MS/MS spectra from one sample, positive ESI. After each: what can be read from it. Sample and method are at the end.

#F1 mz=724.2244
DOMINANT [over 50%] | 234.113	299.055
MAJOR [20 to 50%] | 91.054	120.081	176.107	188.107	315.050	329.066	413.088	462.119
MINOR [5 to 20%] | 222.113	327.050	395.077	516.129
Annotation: Ranked ion formulas (unconfirmed): C36H38NO15+ 0.53. Assuming C36H38NO15+: fragments: 516.129 C28H22NO9+, 462.119 C25H20NO8+, 413.088 C21H17O9+, 395.077 C21H15O8+, 329.066 C17H13O7+, 327.050 C17H11O7+, 315.050 C16H11O7+, 299.055 C16H11O6+, 234.113 C13H16NO3+, 222.113 C12H16NO3+, 188.107 C12H14NO+, 176.107 C11H14NO+, 91.054 C7H7+. Retention 596 s.

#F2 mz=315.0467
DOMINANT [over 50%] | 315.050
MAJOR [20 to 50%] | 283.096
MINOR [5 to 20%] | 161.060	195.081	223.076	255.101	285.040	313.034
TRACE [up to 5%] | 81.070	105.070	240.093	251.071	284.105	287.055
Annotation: By mass alone: 105.070 C8H9+, 81.070 C6H9+. Retention 599 s.

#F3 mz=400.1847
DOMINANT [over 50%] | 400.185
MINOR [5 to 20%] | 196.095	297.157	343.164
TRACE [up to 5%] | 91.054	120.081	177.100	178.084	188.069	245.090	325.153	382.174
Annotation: Tentative composition C19H27N3NaO5+. Confidence 0.80. Retention 600 s.
Fragment ions: 400.185 = C19H27N3NaO5+ precursor | 382.174 = C19H25N3NaO4+ loss of H2O | 343.164 = C17H24N2NaO4+ loss of C2H3NO | 325.153 = C17H22N2NaO3+ loss of C2H5NO2 | 297.157 = C16H22N2NaO2+ loss of C3H5NO3 | 245.090 = C11H14N2NaO3+ loss of C8H13NO2 | 196.095 = C8H15NNaO3+ | 188.069 = C9H11NNaO2+ | 178.084 = C8H13NNaO2+ | 177.100 = C8H14N2NaO+ | 120.081 = C8H10N+ | 91.054 = C7H7+
Structure candidates for C19H27N3O5 [M+Na]+, most likely first: CC(=O)NC(CC(C)C)C(=O)NC(Cc1ccccc1)C(=O)NCC(=O)O (7%) | CC(C)CC(=O)NC(Cc1ccccc1)C(=O)NC(C)C(=O)NCC(=O)O (in silico) (4%) | not listed (89%)

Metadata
Source given for the study: Solanum lycopersicum
Acquired on: Q Exactive
This injection: method: Scherzo column, positive ESI, Q Exactive; extract: methanol-water (1:1); material: soil
Data set: Tomato Endophyte Positive Mode
Tags: Tomato, Endophyte
